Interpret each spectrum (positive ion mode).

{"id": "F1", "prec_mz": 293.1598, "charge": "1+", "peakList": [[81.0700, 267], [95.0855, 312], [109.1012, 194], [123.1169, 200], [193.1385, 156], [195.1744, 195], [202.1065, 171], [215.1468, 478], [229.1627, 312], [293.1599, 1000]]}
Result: Ion formula C13H25O7+; adduct and structure open. Another ion of the same compound would help confirm this. Elutes at 2.6 min.

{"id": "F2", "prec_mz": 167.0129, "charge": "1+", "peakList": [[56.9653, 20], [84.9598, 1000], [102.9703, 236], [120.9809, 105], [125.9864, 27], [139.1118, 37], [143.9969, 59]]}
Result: Reads as inorganic or metal-containing ion. Confidence 0.80. Elutes at 2.6 min.

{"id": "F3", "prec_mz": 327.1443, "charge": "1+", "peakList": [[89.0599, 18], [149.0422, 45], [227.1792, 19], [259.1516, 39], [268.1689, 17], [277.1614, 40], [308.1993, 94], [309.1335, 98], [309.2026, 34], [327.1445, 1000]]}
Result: Ion formula probably C16H23O7+. This spectrum alone may not be enough to confirm it. Elutes at 2.6 min.

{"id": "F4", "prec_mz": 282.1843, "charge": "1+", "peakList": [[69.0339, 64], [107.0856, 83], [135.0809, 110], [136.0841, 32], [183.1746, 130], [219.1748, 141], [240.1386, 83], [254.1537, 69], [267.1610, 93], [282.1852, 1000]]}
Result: Ion formula probably C19H24NO+. This scan alone may not settle the call. Confidence 0.80. Elutes at 2.6 min.
Fragment ions: 69.0339 C4H5O+; 107.0856 C8H11+ loss of C11H13NO; 135.0809 C9H11O+ loss of C10H13N; 240.1386 C16H18NO+ loss of C3H6; 254.1537 C17H20NO+ loss of C2H4; 267.1610 C18H21NO+•; 282.1852 C19H24NO+ (precursor)

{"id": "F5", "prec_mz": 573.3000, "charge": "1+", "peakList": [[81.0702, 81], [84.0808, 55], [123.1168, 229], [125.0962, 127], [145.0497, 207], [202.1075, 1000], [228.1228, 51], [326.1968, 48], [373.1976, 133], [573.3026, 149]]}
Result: Ion formula probably C23H41N8O9+. This spectrum alone may not be enough to confirm it. Confidence 0.51. Elutes at 2.6 min.
Fragment ions: 81.0702 C6H9+; 84.0808 C5H10N+; 123.1168 C9H15+; 125.0962 C8H13O+; 145.0497 C6H9O4+; 202.1075 C9H16NO4+; 228.1228 C11H18NO4+; 326.1968 C17H28NO5+; 373.1976 C17H29N2O7+; 573.3026 C23H41N8O9+ (precursor)

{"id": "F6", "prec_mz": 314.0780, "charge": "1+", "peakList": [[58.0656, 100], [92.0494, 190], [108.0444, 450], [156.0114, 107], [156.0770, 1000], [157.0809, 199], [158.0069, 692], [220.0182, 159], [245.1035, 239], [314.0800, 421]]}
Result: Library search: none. No formula scored well. Low-mass fragments fit 156.0770 C6H10N3O2+, 108.0444 C6H6NO+, 92.0494 C6H6N+, 58.0656 C3H8N+. Elutes at 2.6 min.

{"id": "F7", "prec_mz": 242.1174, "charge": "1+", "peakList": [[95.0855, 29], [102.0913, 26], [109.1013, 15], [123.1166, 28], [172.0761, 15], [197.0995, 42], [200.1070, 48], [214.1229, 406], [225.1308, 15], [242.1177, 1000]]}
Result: Likely formula C15H15NO2 ([M+H]+, ion C15H16NO2+). Confidence 0.80. Elutes at 2.6 min.
Fragment ions: 95.0855 C7H11+ loss of C8H5NO2; 200.1070 C13H14NO+ loss of C2H2O; 214.1229 C14H16NO+ loss of CO; 242.1177 C15H16NO2+ (precursor)

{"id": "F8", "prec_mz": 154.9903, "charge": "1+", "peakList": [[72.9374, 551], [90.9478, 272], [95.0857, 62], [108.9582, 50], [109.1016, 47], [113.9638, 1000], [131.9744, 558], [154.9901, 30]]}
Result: Reads as inorganic or metal-containing ion. Confidence 0.80. Elutes at 2.7 min.

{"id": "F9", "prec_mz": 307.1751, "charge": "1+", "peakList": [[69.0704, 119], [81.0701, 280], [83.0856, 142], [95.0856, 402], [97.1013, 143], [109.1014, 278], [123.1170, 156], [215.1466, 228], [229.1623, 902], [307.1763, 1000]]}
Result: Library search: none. Candidate ion formulas, none certain: C15H31O2S2+ (93% of fragment height). Low-mass fragments fit 123.1170 C9H15+, 109.1014 C8H13+, 97.1013 C7H13+, 95.0856 C7H11+, 83.0856 C6H11+, 81.0701 C6H9+, 69.0704 C5H9+. Elutes at 2.7 min.

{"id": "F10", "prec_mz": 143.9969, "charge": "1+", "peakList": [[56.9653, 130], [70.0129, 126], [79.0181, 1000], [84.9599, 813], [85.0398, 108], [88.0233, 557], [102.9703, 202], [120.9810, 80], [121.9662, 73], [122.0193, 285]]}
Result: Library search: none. No formula scored well. Low-mass fragments fit 79.0181 C5H3O+. Elutes at 2.7 min.

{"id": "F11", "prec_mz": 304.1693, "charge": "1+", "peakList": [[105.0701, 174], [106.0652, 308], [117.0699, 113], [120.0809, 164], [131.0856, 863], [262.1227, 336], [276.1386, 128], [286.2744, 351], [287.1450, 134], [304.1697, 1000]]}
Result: Ion formula probably C21H22NO+. Confidence 0.84. Elutes at 2.7 min.
Fragment ions: 105.0701 C8H9+ loss of C13H13NO; 106.0652 C7H8N+ loss of C14H14O; 117.0699 C9H9+ loss of C12H13NO; 120.0809 C8H10N+ loss of C13H12O; 131.0856 C10H11+ loss of C11H11NO; 262.1227 C18H16NO+ loss of C3H6; 276.1386 C19H18NO+ loss of C2H4; 304.1697 C21H22NO+ (precursor)

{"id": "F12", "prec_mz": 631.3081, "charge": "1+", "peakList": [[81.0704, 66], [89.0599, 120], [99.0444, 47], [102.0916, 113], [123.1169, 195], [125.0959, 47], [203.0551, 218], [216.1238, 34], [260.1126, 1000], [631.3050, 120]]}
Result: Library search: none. Candidate ion formulas, none certain: C29H47N2O13+ (88% of fragment height). Low-mass fragments fit 123.1169 C9H15+, 102.0916 C5H12NO+, 89.0599 C4H9O2+, 81.0704 C6H9+. Elutes at 2.7 min.

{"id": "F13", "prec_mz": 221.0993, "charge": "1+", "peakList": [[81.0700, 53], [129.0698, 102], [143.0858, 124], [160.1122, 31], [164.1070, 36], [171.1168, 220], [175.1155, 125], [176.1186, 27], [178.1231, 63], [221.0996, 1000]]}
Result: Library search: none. No formula scored well. Low-mass fragments fit 171.1168 C13H15+, 160.1122 C11H14N+, 143.0858 C11H11+, 129.0698 C10H9+, 81.0700 C6H9+. Elutes at 2.7 min.

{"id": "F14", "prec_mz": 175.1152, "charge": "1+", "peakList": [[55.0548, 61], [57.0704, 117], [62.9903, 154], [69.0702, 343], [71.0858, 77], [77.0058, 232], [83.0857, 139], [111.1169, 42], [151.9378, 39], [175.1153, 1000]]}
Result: Likely formula C9H18OS ([M+H]+, ion C9H19OS+). Confidence 0.78. Elutes at 2.7 min.
Fragment ions: 55.0548 C4H7+ loss of C5H12OS; 57.0704 C4H9+ loss of C5H10OS; 62.9903 CH3OS+ loss of C8H16; 69.0702 C5H9+ loss of C4H10OS; 71.0858 C5H11+ loss of C4H8OS; 77.0058 C2H5OS+ loss of C7H14; 83.0857 C6H11+ loss of C3H8OS; 111.1169 C8H15+ loss of CH4OS; 175.1153 C9H19OS+ (precursor)

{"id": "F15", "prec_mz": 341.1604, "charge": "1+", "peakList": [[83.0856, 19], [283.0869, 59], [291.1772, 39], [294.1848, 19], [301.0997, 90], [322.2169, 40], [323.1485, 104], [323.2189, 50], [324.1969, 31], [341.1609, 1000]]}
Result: Ion formula probably C18H21N4O3+. This spectrum alone may not be enough to confirm it. Elutes at 2.7 min.

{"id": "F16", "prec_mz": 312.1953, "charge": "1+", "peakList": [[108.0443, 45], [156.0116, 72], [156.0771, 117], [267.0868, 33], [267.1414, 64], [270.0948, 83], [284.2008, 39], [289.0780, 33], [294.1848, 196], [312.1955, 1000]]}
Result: Ion formula probably C20H26NO2+. Elutes at 2.7 min.

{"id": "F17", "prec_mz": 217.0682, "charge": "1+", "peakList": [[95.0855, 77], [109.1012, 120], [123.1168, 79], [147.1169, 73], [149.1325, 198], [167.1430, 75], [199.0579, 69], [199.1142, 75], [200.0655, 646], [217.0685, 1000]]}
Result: Likely formula C13H12OS ([M+H]+, ion C13H13OS+). This scan alone may not settle the call. Confidence 0.72. Elutes at 2.7 min.
Fragment ions: 199.0579 C13H11S+ loss of H2O; 200.0655 C13H12S+•; 217.0685 C13H13OS+ (precursor)
Ranked candidates for C13H12OS [M+H]+: 1-methylsulfinyl-4-phenylbenzene, CS(=O)c1ccc(-c2ccccc2)cc1, p=6%; 1-methylsulfinyl-2-phenylbenzene, CS(=O)c1ccccc1-c1ccccc1, p=5%; none of these, p=89%

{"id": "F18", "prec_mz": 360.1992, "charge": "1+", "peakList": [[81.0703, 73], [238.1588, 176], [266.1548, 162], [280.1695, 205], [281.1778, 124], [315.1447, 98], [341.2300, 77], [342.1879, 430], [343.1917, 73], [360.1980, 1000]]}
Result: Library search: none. Candidate ion formulas, none certain: C21H30NO2S+ (63% of fragment height). If right, neutral C21H29NO2S, [M+H]+. Under C21H30NO2S+: main product ions: 342.1879 C21H28NOS+, 280.1695 C19H22NO+, 266.1548 C18H20NO+, 238.1588 C17H20N+, 81.0703 C6H9+. Neutral losses: H2O to 342.1879. Elutes at 2.7 min.

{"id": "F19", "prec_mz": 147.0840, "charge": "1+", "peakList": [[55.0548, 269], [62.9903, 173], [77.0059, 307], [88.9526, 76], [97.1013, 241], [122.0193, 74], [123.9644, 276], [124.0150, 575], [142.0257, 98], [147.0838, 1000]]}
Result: Likely formula C7H14OS ([M+H]+, ion C7H15OS+). Confidence 0.81. Elutes at 2.8 min.
Fragment ions: 55.0548 C4H7+ loss of C3H8OS; 62.9903 CH3OS+ loss of C6H12; 77.0059 C2H5OS+ loss of C5H10; 97.1013 C7H13+ loss of H2OS; 147.0838 C7H15OS+ (precursor)

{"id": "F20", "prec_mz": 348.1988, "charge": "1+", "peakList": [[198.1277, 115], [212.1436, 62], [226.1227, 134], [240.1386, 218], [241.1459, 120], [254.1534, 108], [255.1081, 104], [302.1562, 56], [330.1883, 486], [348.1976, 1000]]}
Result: Ion formula probably C20H30NO2S+. Confidence 0.57. Elutes at 2.8 min.
Fragment ions: 198.1277 C14H16N+ loss of C6H14O2S; 212.1436 C15H18N+ loss of C5H12O2S; 226.1227 C15H16NO+ loss of C5H14OS; 240.1386 C16H18NO+ loss of C4H12OS; 241.1459 C16H19NO+•; 254.1534 C17H20NO+ loss of C3H10OS; 330.1883 C20H28NOS+ loss of H2O; 348.1976 C20H30NO2S+ (precursor)

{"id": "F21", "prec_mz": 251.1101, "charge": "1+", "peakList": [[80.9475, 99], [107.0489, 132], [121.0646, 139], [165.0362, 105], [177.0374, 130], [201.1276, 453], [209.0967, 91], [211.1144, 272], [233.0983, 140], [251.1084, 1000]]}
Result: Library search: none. No formula scored well. Elutes at 2.8 min.

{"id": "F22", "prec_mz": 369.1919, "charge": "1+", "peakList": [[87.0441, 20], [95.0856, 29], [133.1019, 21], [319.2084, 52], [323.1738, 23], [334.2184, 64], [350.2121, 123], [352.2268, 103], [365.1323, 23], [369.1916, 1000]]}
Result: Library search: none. No formula scored well. Low-mass fragments fit 133.1019 C10H13+, 95.0856 C7H11+, 87.0441 C4H7O2+. Elutes at 2.8 min.

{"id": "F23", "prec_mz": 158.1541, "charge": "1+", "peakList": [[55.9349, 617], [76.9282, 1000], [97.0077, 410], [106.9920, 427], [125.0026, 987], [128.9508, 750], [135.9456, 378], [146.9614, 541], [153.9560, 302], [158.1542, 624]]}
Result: Ion formula probably C9H20NO+. This scan alone may not settle the call. Much of the strong signal is not assigned to this ion. Elutes at 2.8 min.

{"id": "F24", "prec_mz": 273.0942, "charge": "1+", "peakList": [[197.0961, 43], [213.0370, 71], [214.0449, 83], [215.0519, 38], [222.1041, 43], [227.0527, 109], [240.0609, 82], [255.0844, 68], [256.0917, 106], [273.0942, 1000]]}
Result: Ion formula probably C16H17O2S+. Confidence 0.70. Elutes at 2.8 min.
Fragment ions: 197.0961 C14H13O+ loss of C2H4OS; 213.0370 C13H9OS+ loss of C3H8O; 214.0449 C13H10OS+•; 215.0519 C13H11OS+ loss of C3H6O; 222.1041 C16H14O+•; 227.0527 C14H11OS+ loss of C2H6O; 240.0609 C15H12OS+•; 255.0844 C16H15OS+ loss of H2O; 256.0917 C16H16OS+•; 273.0942 C16H17O2S+ (precursor)

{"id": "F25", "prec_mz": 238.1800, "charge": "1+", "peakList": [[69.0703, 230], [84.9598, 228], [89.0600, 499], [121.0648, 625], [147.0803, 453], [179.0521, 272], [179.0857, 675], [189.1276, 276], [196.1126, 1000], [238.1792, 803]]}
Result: Ion formula probably C14H24NO2+. Elutes at 2.9 min.

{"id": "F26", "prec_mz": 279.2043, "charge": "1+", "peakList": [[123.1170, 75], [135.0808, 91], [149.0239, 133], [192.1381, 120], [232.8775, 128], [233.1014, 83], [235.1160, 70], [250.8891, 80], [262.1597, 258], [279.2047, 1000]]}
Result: Ion formula C14H28N2NaO2+; adduct and structure open. Another ion of the same compound would help confirm this. Elutes at 2.9 min.

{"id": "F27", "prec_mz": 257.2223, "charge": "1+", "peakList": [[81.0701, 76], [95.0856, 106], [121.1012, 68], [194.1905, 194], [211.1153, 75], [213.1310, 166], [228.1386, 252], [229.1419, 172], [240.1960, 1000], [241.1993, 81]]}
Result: Likely formula C14H28N2O2 ([M+H]+, ion C14H29N2O2+). Likely class: Fatty Acyls. Confidence 0.75. Elutes at 2.9 min.
Fragment ions: 81.0701 C6H9+ loss of C8H20N2O2; 95.0856 C7H11+ loss of C7H18N2O2; 121.1012 C9H13+ loss of C5H16N2O2; 194.1905 C13H24N+ loss of CH5NO2; 240.1960 C14H26NO2+ loss of NH3
Ranked candidates: tetradecanediamide, NC(=O)CCCCCCCCCCCCC(N)=O as [M+H]+, p=44%; 13-cyanotridecanoic acid, N#CCCCCCCCCCCCCC(=O)O as [M+NH4]+, p=7%; none of these, p=49%

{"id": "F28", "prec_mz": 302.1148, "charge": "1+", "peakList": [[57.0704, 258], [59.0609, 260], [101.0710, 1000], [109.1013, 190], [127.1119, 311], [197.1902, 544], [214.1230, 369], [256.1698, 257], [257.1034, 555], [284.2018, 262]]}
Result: Ion formula probably C18H17NNaO2+. Another ion of the same compound would help confirm this. Elutes at 2.9 min.

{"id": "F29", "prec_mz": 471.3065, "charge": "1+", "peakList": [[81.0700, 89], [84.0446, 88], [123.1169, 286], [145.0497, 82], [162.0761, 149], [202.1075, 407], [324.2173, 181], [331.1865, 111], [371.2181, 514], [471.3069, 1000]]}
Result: Ion formula probably C24H43N2O7+. Confidence 0.78. Elutes at 3.0 min.
Fragment ions: 81.0700 C6H9+; 84.0446 C4H6NO+; 123.1169 C9H15+; 145.0497 C6H9O4+; 162.0761 C6H12NO4+; 202.1075 C9H16NO4+; 324.2173 C18H30NO4+ loss of C6H13NO3; 331.1865 C15H27N2O6+ loss of C9H16O; 371.2181 C18H31N2O6+ loss of C6H12O; 471.3069 C24H43N2O7+ (precursor)

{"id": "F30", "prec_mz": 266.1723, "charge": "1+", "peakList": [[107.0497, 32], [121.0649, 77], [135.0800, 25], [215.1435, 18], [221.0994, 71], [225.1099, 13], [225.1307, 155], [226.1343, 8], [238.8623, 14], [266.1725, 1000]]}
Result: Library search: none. No formula scored well. Elutes at 3.0 min.

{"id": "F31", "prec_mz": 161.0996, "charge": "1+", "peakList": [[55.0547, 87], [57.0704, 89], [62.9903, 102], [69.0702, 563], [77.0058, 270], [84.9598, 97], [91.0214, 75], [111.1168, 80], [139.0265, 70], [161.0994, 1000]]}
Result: Likely formula C8H16OS ([M+H]+, ion C8H17OS+). Confidence 0.83. Elutes at 3.0 min.
Fragment ions: 55.0547 C4H7+ loss of C4H10OS; 57.0704 C4H9+ loss of C4H8OS; 62.9903 CH3OS+ loss of C7H14; 69.0702 C5H9+ loss of C3H8OS; 77.0058 C2H5OS+ loss of C6H12; 91.0214 C3H7OS+ loss of C5H10; 111.1168 C8H15+ loss of H2OS; 161.0994 C8H17OS+ (precursor)
Ranked candidates for C8H16OS [M+H]+: 1-sulfinyloctane, CCCCCCCC=S=O, p=22%; 3-butyl-1-oxido-2,3,4,5-tetrahydrothiophen-1-ium, CCCCC1CC[S+]([O-])C1, p=4%; 2,4,6-trimethylthiane 1-oxide, CC1CC(C)S(=O)C(C)C1, p=4%; none of these, p=70%

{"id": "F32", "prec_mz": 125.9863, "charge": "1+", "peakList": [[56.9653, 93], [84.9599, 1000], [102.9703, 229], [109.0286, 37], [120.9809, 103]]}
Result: Probably not a sample metabolite as such: calcium adduct ion, CaC3H4NO2+. Confidence 0.65. Elutes at 3.0 min.

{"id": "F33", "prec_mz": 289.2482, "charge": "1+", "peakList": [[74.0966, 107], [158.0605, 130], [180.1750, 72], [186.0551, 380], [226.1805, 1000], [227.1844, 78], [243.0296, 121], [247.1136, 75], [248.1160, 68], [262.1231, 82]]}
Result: Likely formula C15H29NO3 ([M+NH4]+, ion C15H33N2O3+). This scan alone may not settle the call. Confidence 0.76. Elutes at 3.0 min.
Fragment ions: 74.0966 C4H12N+; 180.1750 C12H22N+ loss of C3H11NO3; 226.1805 C13H24NO2+ loss of C2H9NO
Ranked candidates for C15H29NO3 [M+NH4]+: CN(C)C(=O)CCCCCCCCCCCC(=O)O (in silico), p=4%; CCNC(=O)CCCCCCCCCCCC(=O)O (in silico), p=4%; N-Dodecanoyl-N-methylglycine, CCCCCCCCCCCC(=O)N(C)CC(=O)O, p=3%; Gly-C13:0, CCCCCCCCCCCCC(=O)NCC(=O)O, p=3%; none of these, p=86%

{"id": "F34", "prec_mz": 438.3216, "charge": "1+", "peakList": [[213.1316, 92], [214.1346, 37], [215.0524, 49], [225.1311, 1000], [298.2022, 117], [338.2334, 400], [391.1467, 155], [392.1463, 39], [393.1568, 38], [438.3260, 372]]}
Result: Ion formula probably C25H44NO5+. This scan alone may not settle the call. Much of the strong signal is not assigned to this ion. Elutes at 3.0 min.

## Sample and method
Source given for the study: environmental samples
Acquired on: Q Exactive
Study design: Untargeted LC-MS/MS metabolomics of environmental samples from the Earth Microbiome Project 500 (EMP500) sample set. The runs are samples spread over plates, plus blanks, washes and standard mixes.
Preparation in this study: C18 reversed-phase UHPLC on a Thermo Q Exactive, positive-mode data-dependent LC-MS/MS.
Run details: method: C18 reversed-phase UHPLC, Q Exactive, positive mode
Dataset: EMP 500 Metabolomics
Accession: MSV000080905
